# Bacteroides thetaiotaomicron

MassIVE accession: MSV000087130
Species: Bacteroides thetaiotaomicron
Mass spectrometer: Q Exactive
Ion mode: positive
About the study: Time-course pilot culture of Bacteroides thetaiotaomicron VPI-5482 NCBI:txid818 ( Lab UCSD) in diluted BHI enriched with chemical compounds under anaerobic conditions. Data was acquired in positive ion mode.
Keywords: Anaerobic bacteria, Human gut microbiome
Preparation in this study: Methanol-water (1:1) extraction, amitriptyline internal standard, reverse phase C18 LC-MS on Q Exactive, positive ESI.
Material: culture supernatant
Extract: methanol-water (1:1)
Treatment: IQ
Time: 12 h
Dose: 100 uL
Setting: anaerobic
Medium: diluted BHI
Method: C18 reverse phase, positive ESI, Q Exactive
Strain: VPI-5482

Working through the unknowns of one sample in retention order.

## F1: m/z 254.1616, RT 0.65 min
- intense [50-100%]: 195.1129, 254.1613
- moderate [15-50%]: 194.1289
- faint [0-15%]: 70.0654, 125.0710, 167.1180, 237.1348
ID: [M+H]+ of C11H19N5O2; a weak lead is Verpacamide A, NC(N)=NCCCC1NC(=O)C2CCCN2C1=O or something close to it. Likely class: Carboxylic acids and derivatives.
Candidates for C11H19N5O2 [M+H]+, with the chance of each: Verpacamide A, NC(N)=NCCCC1NC(=O)C2CCCN2C1=O (0.60) | none of these (0.40)
Annotated peaks: m/z 254.1613 C11H20N5O2+ precursor | m/z 237.1348 C11H17N4O2+ (NH3 lost) | m/z 195.1129 C10H15N2O2+ (CH5N3 lost) | m/z 194.1289 C10H16N3O+ (CH4N2O lost) | m/z 167.1180 C9H15N2O+ (C2H5N3O lost)

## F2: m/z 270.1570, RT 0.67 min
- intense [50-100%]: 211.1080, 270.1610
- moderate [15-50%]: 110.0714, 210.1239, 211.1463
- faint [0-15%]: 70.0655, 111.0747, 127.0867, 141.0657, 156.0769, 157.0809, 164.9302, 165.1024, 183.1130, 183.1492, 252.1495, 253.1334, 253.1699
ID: Ranked ion formulas (unconfirmed): C11H20N5O3+ 0.76. Top candidate: [M+H]+ of C11H19N5O3. Under C11H20N5O3+: fragment formulas: 211.1080 C10H15N2O3+, 210.1239 C10H16N3O2+, 183.1492 C10H19N2O+, 183.1130 C9H15N2O2+, 165.1024 C9H13N2O+, 156.0769 C6H10N3O2+, 110.0714 C5H8N3+, 70.0655 C4H8N+. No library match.

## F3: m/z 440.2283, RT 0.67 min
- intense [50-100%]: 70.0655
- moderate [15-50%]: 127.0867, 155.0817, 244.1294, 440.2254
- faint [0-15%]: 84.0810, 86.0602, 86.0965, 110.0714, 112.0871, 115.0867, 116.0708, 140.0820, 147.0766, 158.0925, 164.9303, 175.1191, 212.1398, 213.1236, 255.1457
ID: By mass alone: 158.0925 C6H12N3O2+, 155.0817 C7H11N2O2+, 147.0766 C5H11N2O3+, 140.0820 C6H10N3O+, 127.0867 C6H11N2O+, 115.0867 C5H11N2O+, 112.0871 C5H10N3+, 86.0965 C5H12N+, 70.0655 C4H8N+. Commonly read as 70.0655 (proline immonium), though other structures fit. No formula scored well. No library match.

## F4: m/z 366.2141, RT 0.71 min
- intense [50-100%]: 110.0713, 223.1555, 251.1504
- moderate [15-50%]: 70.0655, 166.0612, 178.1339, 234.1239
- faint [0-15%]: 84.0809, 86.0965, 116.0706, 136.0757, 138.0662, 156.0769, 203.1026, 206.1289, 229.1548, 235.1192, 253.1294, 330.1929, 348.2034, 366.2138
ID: [M+H]+ of C17H27N5O4; a weak lead is CC(C)CC(N)C(=O)NC(Cc1cnc[nH]1)C(=O)N1CCCC1C(=O)O or something close to it.
Candidates for C17H27N5O4 [M+H]+, with the chance of each: CC(C)CC(N)C(=O)NC(Cc1cnc[nH]1)C(=O)N1CCCC1C(=O)O (0.39) | CCC(C)C(N)C(=O)NC(Cc1cnc[nH]1)C(=O)N1CCCC1C(=O)O (0.17) | none of these (0.44)
Annotated peaks: m/z 366.2138 C17H28N5O4+ precursor | m/z 348.2034 C17H26N5O3+ (H2O lost) | m/z 330.1929 C17H24N5O2+ (2 H2O lost) | m/z 251.1504 C12H19N4O2+ (C5H9NO2 lost) | m/z 235.1192 C11H15N4O2+ (C6H13NO2 lost) | m/z 234.1239 C12H16N3O2+ (C5H12N2O2 lost) | m/z 229.1548 C11H21N2O3+ (C6H7N3O lost) | m/z 223.1555 C11H19N4O+ (C6H9NO3 lost) | m/z 206.1289 C11H16N3O+ (C6H12N2O3 lost) | m/z 203.1026 C8H15N2O4+ (C9H13N3 lost) | m/z 178.1339 C10H16N3+ (C7H12N2O4 lost) | m/z 166.0612 C7H8N3O2+ | m/z 156.0769 C6H10N3O2+ | m/z 138.0662 C6H8N3O+ | m/z 116.0706 C5H10NO2+ | m/z 110.0713 C5H8N3+ | m/z 86.0965 C5H12N+ | m/z 70.0655 C4H8N+

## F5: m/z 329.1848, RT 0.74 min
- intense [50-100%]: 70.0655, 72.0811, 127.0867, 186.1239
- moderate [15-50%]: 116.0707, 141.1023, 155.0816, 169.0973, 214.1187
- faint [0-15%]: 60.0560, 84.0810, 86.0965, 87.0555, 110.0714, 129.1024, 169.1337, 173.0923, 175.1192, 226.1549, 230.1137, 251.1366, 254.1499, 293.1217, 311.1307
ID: By mass alone: 173.0923 C7H13N2O3+, 169.0973 C8H13N2O2+, 155.0816 C7H11N2O2+, 141.1023 C7H13N2O+, 129.1024 C6H13N2O+, 127.0867 C6H11N2O+, 116.0707 C5H10NO2+, 86.0965 C5H12N+, 84.0810 C5H10N+, 72.0811 C4H10N+, 70.0655 C4H8N+. Commonly read as 70.0655 (proline immonium), though other structures fit. No formula scored well. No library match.

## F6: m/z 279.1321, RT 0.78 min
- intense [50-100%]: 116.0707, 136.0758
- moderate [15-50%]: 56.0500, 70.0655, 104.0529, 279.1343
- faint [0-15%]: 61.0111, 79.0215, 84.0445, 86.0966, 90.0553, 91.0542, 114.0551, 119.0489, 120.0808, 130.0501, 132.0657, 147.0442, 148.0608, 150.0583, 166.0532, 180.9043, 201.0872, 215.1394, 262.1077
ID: [M+H]+ of C14H18N2O4; a weak lead is tyrosyl-proline, NC(Cc1ccc(O)cc1)C(=O)N1CCCC1C(=O)O or something close to it.
Annotated peaks: m/z 279.1343 C14H19N2O4+ precursor | m/z 201.0872 C8H13N2O4+ (C6H6 lost) | m/z 166.0532 C11H6N2+• | m/z 148.0608 C5H10NO4+ (C9H9N lost) | m/z 147.0442 C9H7O2+ (C5H12N2O2 lost) | m/z 136.0758 C8H10NO+ (C6H9NO3 lost) | m/z 132.0657 C5H10NO3+ (C9H9NO lost) | m/z 130.0501 C5H8NO3+ (C9H11NO lost) | m/z 120.0808 C8H10N+ (C6H9NO4 lost) | m/z 116.0707 C5H10NO2+ (C9H9NO2 lost) | m/z 114.0551 C5H8NO2+ (C9H11NO2 lost) | m/z 91.0542 C7H7+ (C7H12N2O4 lost) | m/z 90.0553 C3H8NO2+ (C11H11NO2 lost) | m/z 86.0966 C5H12N+ (C9H7NO4 lost) | m/z 84.0445 C4H6NO+ (C10H13NO3 lost) | m/z 70.0655 C4H8N+ | m/z 56.0500 C3H6N+

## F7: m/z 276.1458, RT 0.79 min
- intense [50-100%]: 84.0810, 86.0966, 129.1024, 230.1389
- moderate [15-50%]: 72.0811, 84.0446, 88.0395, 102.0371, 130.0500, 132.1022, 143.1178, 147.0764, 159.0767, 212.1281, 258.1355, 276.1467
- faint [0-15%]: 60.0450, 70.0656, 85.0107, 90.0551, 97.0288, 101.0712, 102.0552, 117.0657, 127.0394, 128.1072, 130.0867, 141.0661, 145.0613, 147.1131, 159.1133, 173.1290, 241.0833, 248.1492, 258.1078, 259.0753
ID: Tentative composition C12H22NO6+. A better scan would help confirm this.
Annotated peaks: m/z 276.1467 C12H22NO6+ precursor | m/z 248.1492 C11H22NO5+ (CO lost) | m/z 230.1389 C11H20NO4+ (CH2O2 lost) | m/z 212.1281 C11H18NO3+ (CH2O2 + H2O lost) | m/z 132.1022 C6H14NO2+ (C6H8O4 lost) | m/z 130.0867 C6H12NO2+ (C6H10O4 lost) | m/z 130.0500 C5H8NO3+ (C7H14O3 lost) | m/z 128.1072 C7H14NO+ (C5H8O5 lost) | m/z 127.0394 C6H7O3+ (C6H15NO3 lost) | m/z 102.0552 C4H8NO2+ (C8H14O4 lost) | m/z 97.0288 C5H5O2+ (C7H17NO4 lost) | m/z 90.0551 C3H8NO2+ (C9H14O4 lost) | m/z 88.0395 C3H6NO2+ (C9H16O4 lost) | m/z 86.0966 C5H12N+ (C7H10O6 lost) | m/z 84.0810 C5H10N+ (C7H12O6 lost) | m/z 84.0446 C4H6NO+ (C8H16O5 lost) | m/z 72.0811 C4H10N+ | m/z 70.0656 C4H8N+ | m/z 60.0450 C2H6NO+

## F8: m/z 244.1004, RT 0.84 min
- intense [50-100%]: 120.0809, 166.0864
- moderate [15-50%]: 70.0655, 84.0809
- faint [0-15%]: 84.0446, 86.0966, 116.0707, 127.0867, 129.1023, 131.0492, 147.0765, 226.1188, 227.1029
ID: Ranked ion formulas (unconfirmed): C11H18NO3S+ 0.60. Top candidate: [M+H]+ of C11H17NO3S. Under C11H18NO3S+: peaks explained: 166.0864 C9H12NO2+, 120.0809 C8H10N+, 116.0707 C5H10NO2+, 86.0966 C5H12N+, 84.0809 C5H10N+, 84.0446 C4H6NO+, 70.0655 C4H8N+. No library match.
